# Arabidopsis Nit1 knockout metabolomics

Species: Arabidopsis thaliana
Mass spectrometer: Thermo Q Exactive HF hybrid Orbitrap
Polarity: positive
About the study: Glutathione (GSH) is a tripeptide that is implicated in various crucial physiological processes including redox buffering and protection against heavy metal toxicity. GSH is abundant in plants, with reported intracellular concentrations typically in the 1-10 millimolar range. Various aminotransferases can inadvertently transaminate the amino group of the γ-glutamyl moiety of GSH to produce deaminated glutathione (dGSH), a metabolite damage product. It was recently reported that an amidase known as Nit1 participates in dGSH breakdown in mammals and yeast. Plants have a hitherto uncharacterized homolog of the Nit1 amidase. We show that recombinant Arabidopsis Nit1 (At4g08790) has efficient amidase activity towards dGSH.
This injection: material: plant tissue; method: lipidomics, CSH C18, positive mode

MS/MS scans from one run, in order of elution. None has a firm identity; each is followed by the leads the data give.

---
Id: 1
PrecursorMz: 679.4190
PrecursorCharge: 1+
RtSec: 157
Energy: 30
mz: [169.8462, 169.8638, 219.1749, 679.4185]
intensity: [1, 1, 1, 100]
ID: Ion C39H60NaO8+, likely [M+Na]+ of C39H60O8; structure open.

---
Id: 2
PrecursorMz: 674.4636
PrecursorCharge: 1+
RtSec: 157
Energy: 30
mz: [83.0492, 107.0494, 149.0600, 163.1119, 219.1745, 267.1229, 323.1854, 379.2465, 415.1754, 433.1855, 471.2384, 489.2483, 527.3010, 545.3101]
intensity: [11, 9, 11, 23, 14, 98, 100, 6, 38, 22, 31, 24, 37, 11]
ann: ["C5H7O+", "C7H7O+ hydroxybenzyl", "C9H9O2+", "C11H15O+", "C15H23O+ from *Cc1cc(C(C)(C)C)c(O)c(C(C)(C)C)c1", "C14H19O5+", "C18H27O5+", null, null, "C23H29O8+", null, "C27H37O8+", null, "C31H45O8+"]
ID: Likely CC(C)(C)c1cc(CCC(=O)OCC(CO)(CO)COC(=O)CCc2cc(C(C)(C)C)c(O)c(C(C)(C)C)c2)cc(C(C)(C)C)c1O (C39H60O8, [M+NH4]+). Likely class: Benzene and substituted derivatives.
Possible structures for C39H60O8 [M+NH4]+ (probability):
CC(C)(C)c1cc(CCC(=O)OCC(CO)(CO)COC(=O)CCc2cc(C(C)(C)C)c(O)c(C(C)(C)C)c2)cc(C(C)(C)C)c1O 77%
other 23%

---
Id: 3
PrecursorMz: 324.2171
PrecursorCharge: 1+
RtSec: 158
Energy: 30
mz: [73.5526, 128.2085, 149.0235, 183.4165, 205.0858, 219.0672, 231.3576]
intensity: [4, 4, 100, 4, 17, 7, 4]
ann: [null, null, "C8H5O3+", null, null, null, null]
ID: Tentative composition C18H30NO4+. Likely class: Benzene and substituted derivatives.

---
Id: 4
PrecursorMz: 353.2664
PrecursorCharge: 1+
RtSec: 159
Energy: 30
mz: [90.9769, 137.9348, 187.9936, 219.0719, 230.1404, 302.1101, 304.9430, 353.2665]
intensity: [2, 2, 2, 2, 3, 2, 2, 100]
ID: Ion formula C19H38NaO4+; adduct and structure open. This ion alone may not settle the call.

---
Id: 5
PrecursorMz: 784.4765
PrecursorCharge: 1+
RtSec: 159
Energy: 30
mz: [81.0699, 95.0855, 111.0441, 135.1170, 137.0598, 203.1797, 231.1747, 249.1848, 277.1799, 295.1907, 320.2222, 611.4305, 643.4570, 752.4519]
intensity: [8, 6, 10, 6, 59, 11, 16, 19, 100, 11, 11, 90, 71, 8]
ann: ["C6H9+", "C7H11+", "C6H7O2+", "C10H15+", "C8H9O2+", "C15H23+", "C16H23O+", "C16H25O2+", "C17H25O3+", "C17H27O4+", "C19H30NO3+", null, "C39H63O7+", "C40H67NO10P+ (CH4O lost)"]
ID: Ion C41H71NO11P+, likely [M+H]+ of C41H70NO11P; structure open. Likely class: Glycerophospholipids. This ion alone may not settle the call.

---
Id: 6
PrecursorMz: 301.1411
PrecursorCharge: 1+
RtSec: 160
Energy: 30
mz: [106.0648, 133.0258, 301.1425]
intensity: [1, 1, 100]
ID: Ion formula C16H22NaO4+; adduct and structure open. This ion alone may not settle the call.

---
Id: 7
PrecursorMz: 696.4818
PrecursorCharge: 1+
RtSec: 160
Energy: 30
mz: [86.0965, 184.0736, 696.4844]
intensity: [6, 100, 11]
ann: ["C5H12N+", "C5H15NO4P+", "C35H71NO10P+ precursor"]
ID: Tentatively the lipid PC 27:0;O2 (C35H70NO10P, [M+H]+).

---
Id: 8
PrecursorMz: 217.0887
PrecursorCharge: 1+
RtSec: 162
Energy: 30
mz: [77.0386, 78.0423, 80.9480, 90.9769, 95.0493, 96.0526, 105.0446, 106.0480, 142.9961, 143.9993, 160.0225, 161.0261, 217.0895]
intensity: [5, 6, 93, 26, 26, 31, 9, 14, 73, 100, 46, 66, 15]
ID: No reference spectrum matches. No formula scored well. Mass differences fit C4H8 to 161.0261. Fragments with one fitting formula: 95.0493 C6H7O+.

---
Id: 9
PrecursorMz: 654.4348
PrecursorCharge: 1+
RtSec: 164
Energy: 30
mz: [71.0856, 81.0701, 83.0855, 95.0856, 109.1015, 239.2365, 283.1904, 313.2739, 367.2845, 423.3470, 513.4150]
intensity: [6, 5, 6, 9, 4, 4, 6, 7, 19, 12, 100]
ann: ["C5H11+", "C6H9+", "C6H11+", "C7H11+", "C8H13+", "C16H31O+", "C16H27O4+", "C19H37O3+", "C22H39O4+", "C26H47O4+", "C30H57O6+"]
ID: Tentative composition C32H65NO10P+.

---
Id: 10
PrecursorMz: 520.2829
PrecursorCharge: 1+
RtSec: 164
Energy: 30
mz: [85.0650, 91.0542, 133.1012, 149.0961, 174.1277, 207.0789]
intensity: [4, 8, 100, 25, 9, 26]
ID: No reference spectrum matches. Candidate ion formulas, none certain: C29H43ClNO5+ 0.18. Fragments with one fitting formula: 174.1277 C12H16N+, 149.0961 C10H13O+, 133.1012 C10H13+, 91.0542 C7H7+.

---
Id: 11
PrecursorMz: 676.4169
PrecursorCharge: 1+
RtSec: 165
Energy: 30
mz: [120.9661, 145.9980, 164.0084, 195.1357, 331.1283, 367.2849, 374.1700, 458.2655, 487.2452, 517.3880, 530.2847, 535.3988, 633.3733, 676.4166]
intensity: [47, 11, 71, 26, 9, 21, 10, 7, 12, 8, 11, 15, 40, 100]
ann: [null, "C2H6NNaO3P+", "C2H8NNaO4P+", "C10H20NaO2+", "C13H25NaO6P+", "C22H39O4+", "C15H30NNaO6P+", "C21H42NNaO6P+", null, null, "C24H46NNaO8P+", "C30H56NaO6+", "C30H59NaO10P+ (C2H5N lost)", "C32H64NNaO10P+ precursor"]
ID: Tentatively the lipid PE 27:0;O2 (C32H64NO10P, [M+Na]+).

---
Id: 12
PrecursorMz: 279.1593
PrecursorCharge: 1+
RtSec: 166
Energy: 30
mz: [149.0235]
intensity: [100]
ann: ["C8H5O3+"]
ID: Tentatively Dibutyl phthalate, CCCCOC(=O)c1ccccc1C(=O)OCCCC or a related isomer (C16H22O4, [M+H]+). Likely class: Benzene and substituted derivatives.
Possible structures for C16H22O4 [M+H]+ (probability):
Dibutyl phthalate, CCCCOC(=O)c1ccccc1C(=O)OCCCC 48%
Diisobutyl phthalate, CC(C)COC(=O)c1ccccc1C(=O)OCC(C)C 7%
Octyl hydrogen phthalate, CCCCCCCCOC(=O)c1ccccc1C(=O)O 6%
other 39%

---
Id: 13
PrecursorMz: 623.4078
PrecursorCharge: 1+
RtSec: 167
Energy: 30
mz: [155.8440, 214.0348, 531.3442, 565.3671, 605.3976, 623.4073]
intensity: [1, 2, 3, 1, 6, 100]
ann: [null, null, "C33H48NaO4+ (C7H8 lost)", null, "C40H54NaO3+ (H2O lost)", "C40H56NaO4+ precursor"]
ID: Ion C40H56NaO4+, likely [M+Na]+ of C40H56O4; structure open. Likely class: Prenol lipids.
Possible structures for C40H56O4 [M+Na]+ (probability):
9'-cis-neoxanthin, CC(C=C=C1C(C)(C)CC(O)CC1(C)O)=CC=CC(C)=CC=CC=C(C)C=CC=C(C)C=CC12OC1(C)CC(O)CC2(C)C 12%
CC(=O)CC(O)CC(C)=C(C)CC(=O)C(C)=CC=CC(C)=CC=CC=C(C)C=CC=C(C)C=CC1=C(C)CC(O)CC1(C)C (in silico) 5%
capsorubin, CC(C=CC=C(C)C=CC(=O)C1(C)CC(O)CC1(C)C)=CC=CC=C(C)C=CC=C(C)C=CC(=O)C1(C)CC(O)CC1(C)C 3%
other 80%

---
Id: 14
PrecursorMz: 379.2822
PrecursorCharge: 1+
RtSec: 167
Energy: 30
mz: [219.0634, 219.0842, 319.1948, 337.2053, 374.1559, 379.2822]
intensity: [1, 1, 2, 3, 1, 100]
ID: Ion formula C21H40NaO4+; adduct and structure open. This ion alone may not settle the call.

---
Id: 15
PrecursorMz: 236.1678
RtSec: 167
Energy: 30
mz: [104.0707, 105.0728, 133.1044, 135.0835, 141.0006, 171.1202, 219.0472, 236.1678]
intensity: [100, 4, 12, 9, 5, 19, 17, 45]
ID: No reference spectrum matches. Candidate ion formulas, none certain: C11H26NO2S+ 0.85. The first would be C11H25NO2S as [M+H]+. Under C11H26NO2S+: main product ions: 171.1202 C10H19S+, 135.0835 C6H15OS+, 133.1044 C7H17S+, 104.0707 C4H10NO2+.

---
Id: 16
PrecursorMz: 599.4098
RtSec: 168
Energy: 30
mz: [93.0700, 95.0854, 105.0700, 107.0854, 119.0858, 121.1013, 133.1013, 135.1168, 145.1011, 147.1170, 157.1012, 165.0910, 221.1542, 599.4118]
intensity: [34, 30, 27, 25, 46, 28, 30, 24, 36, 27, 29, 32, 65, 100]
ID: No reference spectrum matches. No formula scored well. Fragments with one fitting formula: 157.1012 C12H13+, 147.1170 C11H15+, 145.1011 C11H13+, 135.1168 C10H15+, 133.1013 C10H13+, 119.0858 C9H11+, 107.0854 C8H11+, 105.0700 C8H9+, 95.0854 C7H11+, 93.0700 C7H9+.

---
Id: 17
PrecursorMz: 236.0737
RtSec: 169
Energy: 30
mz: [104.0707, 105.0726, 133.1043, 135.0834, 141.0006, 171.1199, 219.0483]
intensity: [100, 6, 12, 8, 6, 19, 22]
ann: [null, null, null, null, "C6H5O2S+ (C6H9N lost)", null, "C12H11O2S+ (NH3 lost)"]
ID: Tentative composition C12H14NO2S+. This ion alone may not settle the call. The spectrum may be mixed.

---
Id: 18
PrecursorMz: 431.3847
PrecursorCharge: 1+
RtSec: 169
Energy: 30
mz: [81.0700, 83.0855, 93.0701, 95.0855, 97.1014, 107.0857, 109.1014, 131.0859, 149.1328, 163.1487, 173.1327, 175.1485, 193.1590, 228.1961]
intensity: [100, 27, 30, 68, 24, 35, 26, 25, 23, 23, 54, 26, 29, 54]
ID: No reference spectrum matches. Candidate ion formulas, none certain: C24H51N2O4+ 0.81. Under C24H51N2O4+: peaks explained: 228.1961 C13H26NO2+, 193.1590 C13H21O+, 175.1485 C13H19+, 173.1327 C13H17+, 163.1487 C12H19+, 149.1328 C11H17+, 131.0859 C10H11+, 109.1014 C8H13+, 107.0857 C8H11+, 97.1014 C7H13+, 95.0855 C7H11+, 93.0701 C7H9+, 83.0855 C6H11+, 81.0700 C6H9+.

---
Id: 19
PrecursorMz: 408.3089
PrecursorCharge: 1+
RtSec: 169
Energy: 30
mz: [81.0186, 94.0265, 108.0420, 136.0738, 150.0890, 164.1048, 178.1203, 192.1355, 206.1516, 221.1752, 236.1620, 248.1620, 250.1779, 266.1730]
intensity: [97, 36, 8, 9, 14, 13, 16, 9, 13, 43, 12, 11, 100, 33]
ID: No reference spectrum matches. Candidate ion formulas, none certain: C22H43NNaO4+ 0.09.

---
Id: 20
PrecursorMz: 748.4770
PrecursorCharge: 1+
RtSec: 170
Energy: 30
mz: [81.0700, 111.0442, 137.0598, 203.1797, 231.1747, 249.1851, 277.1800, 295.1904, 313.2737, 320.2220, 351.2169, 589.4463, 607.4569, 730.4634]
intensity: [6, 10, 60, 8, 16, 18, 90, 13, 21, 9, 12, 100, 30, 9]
ann: ["C6H9+", "C6H7O2+", "C8H9O2+", "C15H23+", "C16H23O+", "C16H25O2+", "C17H25O3+", "C17H27O4+", "C19H37O3+", "C19H30NO3+", "C20H31O5+", "C36H61O6+", "C36H63O7+", null]
ID: Tentative composition C38H71NO11P+.

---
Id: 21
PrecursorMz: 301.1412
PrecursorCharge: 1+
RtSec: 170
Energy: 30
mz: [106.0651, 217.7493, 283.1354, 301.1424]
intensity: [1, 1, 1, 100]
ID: Ion formula C16H22NaO4+; adduct and structure open. This ion alone may not settle the call.

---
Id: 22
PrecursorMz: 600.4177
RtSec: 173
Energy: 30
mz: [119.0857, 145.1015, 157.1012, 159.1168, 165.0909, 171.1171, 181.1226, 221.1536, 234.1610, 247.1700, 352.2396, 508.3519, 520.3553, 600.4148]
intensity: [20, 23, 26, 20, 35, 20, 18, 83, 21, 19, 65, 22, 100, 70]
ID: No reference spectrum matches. No formula scored well. Fragments with one fitting formula: 171.1171 C13H15+, 159.1168 C12H15+, 157.1012 C12H13+, 145.1015 C11H13+, 119.0857 C9H11+.

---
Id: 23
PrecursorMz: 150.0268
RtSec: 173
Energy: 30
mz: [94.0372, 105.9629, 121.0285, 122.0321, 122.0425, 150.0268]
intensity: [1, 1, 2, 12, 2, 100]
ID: Ion formula C8H5O3+; adduct and structure open. What was isolated is the M+1 isotope of that ion.

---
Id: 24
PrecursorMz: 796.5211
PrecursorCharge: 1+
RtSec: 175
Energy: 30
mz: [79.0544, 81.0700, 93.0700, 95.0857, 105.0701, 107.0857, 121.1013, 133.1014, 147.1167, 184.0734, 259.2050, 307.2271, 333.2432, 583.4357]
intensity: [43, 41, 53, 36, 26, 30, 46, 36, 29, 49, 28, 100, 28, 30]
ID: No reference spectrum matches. No formula scored well. Fragments with one fitting formula: 147.1167 C11H15+, 133.1014 C10H13+, 107.0857 C8H11+, 105.0701 C8H9+, 95.0857 C7H11+, 93.0700 C7H9+, 81.0700 C6H9+, 79.0544 C6H7+.

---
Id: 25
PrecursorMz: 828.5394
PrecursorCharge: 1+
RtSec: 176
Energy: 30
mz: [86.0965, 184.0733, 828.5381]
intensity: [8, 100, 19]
ann: ["C5H12N+", "C5H15NO4P+", "C44H79NO11P+ precursor"]
ID: Likely the lipid PC 36:5;O3 (C44H78NO11P, [M+H]+).

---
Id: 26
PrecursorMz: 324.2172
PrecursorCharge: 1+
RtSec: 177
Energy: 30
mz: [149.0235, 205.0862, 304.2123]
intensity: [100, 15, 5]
ann: ["C8H5O3+", null, null]
ID: Ion C18H30NO4+, likely [M+NH4]+ of C18H26O4; structure open. Likely class: Benzene and substituted derivatives.
Possible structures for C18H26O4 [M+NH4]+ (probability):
1-O-butyl 2-O-hexyl benzene-1,2-dicarboxylate, CCCCCCOC(=O)c1ccccc1C(=O)OCCCC 12%
other 88%

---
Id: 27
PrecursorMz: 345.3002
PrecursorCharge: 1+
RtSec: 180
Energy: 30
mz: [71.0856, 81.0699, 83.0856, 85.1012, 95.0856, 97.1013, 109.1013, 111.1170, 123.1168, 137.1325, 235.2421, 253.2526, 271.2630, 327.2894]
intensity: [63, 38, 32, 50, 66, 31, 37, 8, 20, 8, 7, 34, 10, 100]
ann: ["C5H11+", "C6H9+", "C6H11+", "C6H13+", "C7H11+", "C7H13+", "C8H13+", "C8H15+", "C9H15+", "C10H17+", "C17H31+", "C17H33O+ (C3H8O3 lost)", "C17H35O2+ (C3H6O2 lost)", "C20H39O3+ (H2O lost)"]
ID: Likely the lipid MG 17:0 (C20H40O4, [M+H]+).

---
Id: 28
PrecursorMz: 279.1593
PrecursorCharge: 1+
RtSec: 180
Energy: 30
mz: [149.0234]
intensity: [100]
ann: ["C8H5O3+"]
ID: Tentatively Dibutyl phthalate, CCCCOC(=O)c1ccccc1C(=O)OCCCC or a related isomer (C16H22O4, [M+H]+). Likely class: Benzene and substituted derivatives.
Possible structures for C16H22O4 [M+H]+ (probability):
Dibutyl phthalate, CCCCOC(=O)c1ccccc1C(=O)OCCCC 48%
Diisobutyl phthalate, CC(C)COC(=O)c1ccccc1C(=O)OCC(C)C 6%
Octyl hydrogen phthalate, CCCCCCCCOC(=O)c1ccccc1C(=O)O 6%
other 40%

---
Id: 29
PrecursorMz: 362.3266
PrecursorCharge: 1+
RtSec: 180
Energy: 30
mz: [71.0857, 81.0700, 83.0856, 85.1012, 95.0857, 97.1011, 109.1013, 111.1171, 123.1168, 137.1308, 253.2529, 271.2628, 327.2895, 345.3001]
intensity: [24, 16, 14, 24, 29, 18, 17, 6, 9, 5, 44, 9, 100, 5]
ann: ["C5H11+", "C6H9+", "C6H11+", "C6H13+", "C7H11+", "C7H13+", "C8H13+", "C8H15+", "C9H15+", null, "C17H33O+", "C17H35O2+ (C3H9NO2 lost)", "C20H39O3+ (H2O + NH3 lost)", "C20H41O4+ (NH3 lost)"]
ID: Likely the lipid MG 17:0 (C20H40O4, [M+NH4]+).
